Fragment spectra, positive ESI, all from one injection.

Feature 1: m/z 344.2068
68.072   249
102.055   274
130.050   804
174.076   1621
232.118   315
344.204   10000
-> Fragments with one fitting formula: 174.076 C7H12NO4+, 130.050 C5H8NO3+, 102.055 C4H8NO2+. Retention time: 2.5 min.

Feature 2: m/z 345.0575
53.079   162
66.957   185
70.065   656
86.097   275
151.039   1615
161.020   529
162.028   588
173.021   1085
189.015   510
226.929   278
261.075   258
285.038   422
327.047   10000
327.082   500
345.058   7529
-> Ion formula probably C15H14NaO8+. Estimated probability 0.62. Retention time: 2.6 min.
Peaks: 151.039 = C8H7O3+; 161.020 = C7H6NaO3+; 173.021 = C8H6NaO3+; 189.015 = C8H6NaO4+; 285.038 = C13H10NaO6+; 327.047 = C15H12NaO7+; 345.058 = C15H14NaO8+ (precursor)

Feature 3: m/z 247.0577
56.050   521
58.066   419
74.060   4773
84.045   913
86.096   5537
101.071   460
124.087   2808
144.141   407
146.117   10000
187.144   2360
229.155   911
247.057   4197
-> Fragments with one fitting formula: 124.087 C6H10N3+, 86.096 C5H12N+, 84.045 C4H6NO+, 74.060 C3H8NO+, 56.050 C3H6N+. Commonly read as 86.096 (leucine or isoleucine immonium), though other structures fit. Retention time: 2.1 min.

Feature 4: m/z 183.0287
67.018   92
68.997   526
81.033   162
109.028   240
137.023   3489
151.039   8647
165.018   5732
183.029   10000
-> Composition C8H7O5+; not identified further. Estimated probability 1.00. Retention time: 0.6 min.
Peaks: 68.997 = C3HO2+; 137.023 = C7H5O3+; 165.018 = C8H5O4+; 183.029 = C8H7O5+ (precursor)

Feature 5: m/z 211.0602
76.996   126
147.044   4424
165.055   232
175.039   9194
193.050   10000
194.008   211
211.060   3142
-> Likely 2,4-diacetylphloroglucinol, CC(=O)c1c(O)cc(O)c(C(C)=O)c1O (C10H10O5, [M+H]+). Estimated probability 0.82. Retention time: 1.0 min.
Candidates for C10H10O5 [M+H]+, with the chance of each: 2,4-diacetylphloroglucinol, CC(=O)c1c(O)cc(O)c(C(C)=O)c1O: 0.82; none of these: 0.18
Peaks: 147.044 = C9H7O2+; 175.039 = C10H7O3+; 193.050 = C10H9O4+; 211.060 = C10H11O5+ (precursor)

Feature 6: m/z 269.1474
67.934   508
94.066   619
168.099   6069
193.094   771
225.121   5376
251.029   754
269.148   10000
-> Likely formula C11H22N2O4 ([M+Na]+, ion C11H22N2NaO4+). Likely class: Carboxylic acids and derivatives. Estimated probability 0.77. Retention time: 2.2 min.
Peaks: 168.099 = C7H15NNaO2+; 193.094 = C8H14N2NaO2+; 225.121 = C9H18N2NaO3+; 269.148 = C11H22N2NaO4+ (precursor)

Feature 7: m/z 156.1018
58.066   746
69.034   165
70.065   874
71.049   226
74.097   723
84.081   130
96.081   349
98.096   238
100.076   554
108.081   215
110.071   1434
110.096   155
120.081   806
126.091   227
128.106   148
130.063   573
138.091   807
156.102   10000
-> Composition C8H14NO2+; not identified further. Estimated probability 1.00. Retention time: 0.3 min.
Candidates, with the chance of each: swainsonine, OC1CN2CCCC(O)C2C1O as [M+H-H2O]+: 0.36; Hyacinthacine A2, OCC1C(O)C(O)C2CCCN12 as [M+H-H2O]+: 0.05; Retronecine, OCC1=CCN2CCC(O)C12 as [M+H]+: 0.04; 1,2,3,5,6,7,8,8a-octahydroindolizine-6,7,8-triol, OC1CN2CCCC2C(O)C1O as [M+H-H2O]+: 0.03; none of these: 0.52
Peaks: 58.066 = C3H8N+; 69.034 = C4H5O+; 70.065 = C4H8N+; 71.049 = C4H7O+; 74.097 = C4H12N+; 84.081 = C5H10N+; 96.081 = C6H10N+; 98.096 = C6H12N+; 100.076 = C5H10NO+; 108.081 = C7H10N+; 110.096 = C7H12N+; 120.081 = C8H10N+; 126.091 = C7H12NO+; 128.106 = C7H14NO+; 138.091 = C8H12NO+; 156.102 = C8H14NO2+ (precursor)

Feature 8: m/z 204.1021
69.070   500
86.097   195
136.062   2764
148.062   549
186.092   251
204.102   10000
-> Ion formula probably C12H14NO2+. Retention time: 2.6 min.

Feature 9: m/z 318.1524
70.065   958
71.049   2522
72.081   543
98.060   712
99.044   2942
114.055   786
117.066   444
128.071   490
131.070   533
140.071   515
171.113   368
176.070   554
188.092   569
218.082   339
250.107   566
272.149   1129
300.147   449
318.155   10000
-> Fragments with one fitting formula: 171.113 C8H15N2O2+, 140.071 C7H10NO2+, 131.070 C6H11O3+, 128.071 C6H10NO2+, 117.066 C4H9N2O2+, 114.055 C5H8NO2+, 99.044 C5H7O2+, 98.060 C5H8NO+, 72.081 C4H10N+, 71.049 C4H7O+, 70.065 C4H8N+. Commonly read as 70.065 (proline immonium), though other structures fit. Retention time: 0.5 min.

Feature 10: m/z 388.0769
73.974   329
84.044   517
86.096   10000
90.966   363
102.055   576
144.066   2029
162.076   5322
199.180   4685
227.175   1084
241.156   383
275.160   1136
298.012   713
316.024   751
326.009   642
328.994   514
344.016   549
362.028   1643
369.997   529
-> Fragments with one fitting formula: 162.076 C6H12NO4+, 144.066 C6H10NO3+, 102.055 C4H8NO2+, 86.096 C5H12N+, 84.044 C4H6NO+. Commonly read as 86.096 (leucine or isoleucine immonium), though other structures fit. Retention time: 2.8 min.

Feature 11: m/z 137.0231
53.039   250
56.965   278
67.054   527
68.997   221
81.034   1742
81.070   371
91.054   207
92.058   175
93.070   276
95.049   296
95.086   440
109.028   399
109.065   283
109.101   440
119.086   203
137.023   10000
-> Composition C7H5O3+; not identified further. Retention time: 1.8 min.

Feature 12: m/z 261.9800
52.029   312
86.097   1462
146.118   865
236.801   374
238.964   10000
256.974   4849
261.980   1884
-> Reads as inorganic or metal-containing ion. Estimated probability 0.65. Retention time: 1.0 min.

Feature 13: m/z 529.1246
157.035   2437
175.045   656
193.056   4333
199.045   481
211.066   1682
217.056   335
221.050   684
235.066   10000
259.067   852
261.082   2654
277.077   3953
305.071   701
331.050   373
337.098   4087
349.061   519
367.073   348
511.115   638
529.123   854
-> Formula candidates: C23H26N2NaO9S+, score 0.44. Retention time: 0.4 min.

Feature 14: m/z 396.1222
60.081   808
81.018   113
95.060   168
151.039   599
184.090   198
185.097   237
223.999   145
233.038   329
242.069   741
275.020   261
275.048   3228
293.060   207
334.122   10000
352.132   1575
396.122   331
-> Precursor loses CO2 to 352.132. Formula candidates: C17H22N3O6S+, score 0.88. Top candidate: [M+H]+ of C17H21N3O6S. Assuming C17H22N3O6S+: assigned ions: 352.132 C16H22N3O4S+, 334.122 C16H20N3O3S+, 275.048 C13H11N2O3S+, 242.069 C7H16NO6S+, 151.039 C8H7O3+, 60.081 C3H10N+. Retention time: 0.5 min.

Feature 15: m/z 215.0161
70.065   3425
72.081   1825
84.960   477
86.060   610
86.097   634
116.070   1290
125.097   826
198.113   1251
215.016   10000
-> No annotation. Retention time: 0.4 min.

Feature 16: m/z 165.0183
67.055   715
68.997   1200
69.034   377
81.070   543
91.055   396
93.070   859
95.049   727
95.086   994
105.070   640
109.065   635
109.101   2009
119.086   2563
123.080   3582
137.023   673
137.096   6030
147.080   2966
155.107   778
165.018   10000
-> Precursor loses CO to 137.023. Retention time: 1.4 min.

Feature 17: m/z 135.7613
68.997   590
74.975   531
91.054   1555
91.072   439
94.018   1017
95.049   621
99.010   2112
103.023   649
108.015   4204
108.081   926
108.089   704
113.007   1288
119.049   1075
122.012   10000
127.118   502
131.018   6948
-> No annotation. Retention time: 2.7 min.

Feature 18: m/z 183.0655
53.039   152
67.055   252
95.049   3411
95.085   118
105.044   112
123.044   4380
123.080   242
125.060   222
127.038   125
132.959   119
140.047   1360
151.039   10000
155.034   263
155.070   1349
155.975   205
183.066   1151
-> Tentatively Syringaldehyde, COc1cc(C=O)cc(OC)c1O (C9H10O4, [M+H]+). This scan alone may not settle the call. Estimated probability 0.70. Retention time: 2.7 min.
Candidates for C9H10O4 [M+H]+, with the chance of each: Syringaldehyde, COc1cc(C=O)cc(OC)c1O: 0.70; none of these: 0.30
Peaks: 95.049 = C6H7O+; 123.044 = C7H7O2+; 140.047 = C7H8O3+•; 151.039 = C8H7O3+; 155.070 = C8H11O3+; 183.066 = C9H11O4+ (precursor)

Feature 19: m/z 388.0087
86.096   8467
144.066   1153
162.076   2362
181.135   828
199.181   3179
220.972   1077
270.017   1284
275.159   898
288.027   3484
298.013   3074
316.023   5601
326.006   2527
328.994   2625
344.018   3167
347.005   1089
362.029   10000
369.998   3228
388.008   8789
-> Precursor loses H2O to 369.998, CO2 to 344.018. Fragments with one fitting formula: 162.076 C6H12NO4+, 144.066 C6H10NO3+, 86.096 C5H12N+. Commonly read as 86.096 (leucine or isoleucine immonium), though other structures fit. Retention time: 2.6 min.

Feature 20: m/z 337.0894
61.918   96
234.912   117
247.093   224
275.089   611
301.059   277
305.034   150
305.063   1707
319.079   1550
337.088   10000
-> Ion formula probably C14H18NaO8+. Estimated probability 0.81. Retention time: 2.7 min.
Peaks: 275.089 = C13H16NaO5+; 305.063 = C13H14NaO7+; 319.079 = C14H16NaO7+; 337.088 = C14H18NaO8+ (precursor)

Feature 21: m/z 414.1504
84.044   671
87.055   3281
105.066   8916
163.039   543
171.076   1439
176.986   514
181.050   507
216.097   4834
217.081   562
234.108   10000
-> Formula candidates: C17H24N3O9+, score 0.79. Top candidate: [M+H]+ of C17H23N3O9. Assuming C17H24N3O9+: fragment formulas: 234.108 C8H16N3O5+, 217.081 C8H13N2O5+, 216.097 C8H14N3O4+, 181.050 C9H9O4+, 171.076 C7H11N2O3+, 163.039 C9H7O3+, 105.066 C3H9N2O2+, 87.055 C3H7N2O+, 84.044 C4H6NO+. Retention time: 2.3 min.

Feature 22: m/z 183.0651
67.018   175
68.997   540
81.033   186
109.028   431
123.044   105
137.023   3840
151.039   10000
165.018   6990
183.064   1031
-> Tentatively Methyl Orsellinate, COC(=O)c1c(C)cc(O)cc1O (C9H10O4, [M+H]+). Estimated probability 0.64. Retention time: 0.6 min.
Candidates for C9H10O4 [M+H]+, with the chance of each: Methyl Orsellinate, COC(=O)c1c(C)cc(O)cc1O: 0.64; none of these: 0.36
Peaks: 68.997 = C3HO2+; 109.028 = C6H5O2+; 137.023 = C7H5O3+; 151.039 = C8H7O3+; 183.064 = C9H11O4+ (precursor)

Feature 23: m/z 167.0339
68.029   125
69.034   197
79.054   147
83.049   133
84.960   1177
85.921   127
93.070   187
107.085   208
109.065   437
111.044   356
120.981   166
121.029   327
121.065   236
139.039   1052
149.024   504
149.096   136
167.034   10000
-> Composition C8H7O4+; not identified further. Retention time: 1.9 min.

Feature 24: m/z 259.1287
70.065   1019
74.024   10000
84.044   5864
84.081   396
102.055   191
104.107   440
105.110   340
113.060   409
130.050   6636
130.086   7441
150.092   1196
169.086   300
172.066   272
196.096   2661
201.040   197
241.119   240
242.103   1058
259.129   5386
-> Likely formula C11H18N2O5 ([M+H]+, ion C11H19N2O5+). Estimated probability 0.90. Retention time: 0.5 min.
Candidates for C11H18N2O5 [M+H]+, with the chance of each: C=C(C)CC(NC(=O)CCC(N)C(=O)O)C(=O)O (in silico): 0.12; none of these: 0.88
Peaks: 70.065 = C4H8N+; 74.024 = C2H4NO2+; 84.044 = C4H6NO+; 104.107 = C5H14NO+; 113.060 = C6H9O2+; 130.050 = C5H8NO3+; 130.086 = C6H12NO2+; 150.092 = C9H12NO+; 196.096 = C10H14NO3+; 242.103 = C11H16NO5+; 259.129 = C11H19N2O5+ (precursor)

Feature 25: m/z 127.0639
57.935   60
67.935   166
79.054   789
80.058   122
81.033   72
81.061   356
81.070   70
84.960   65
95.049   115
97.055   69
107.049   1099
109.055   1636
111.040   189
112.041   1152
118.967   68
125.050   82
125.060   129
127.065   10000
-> Fragments with one fitting formula: 95.049 C6H7O+, 79.054 C6H7+. Retention time: 1.7 min.

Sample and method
Source given for the study: environmental samples
Instrument: Q Exactive
Method: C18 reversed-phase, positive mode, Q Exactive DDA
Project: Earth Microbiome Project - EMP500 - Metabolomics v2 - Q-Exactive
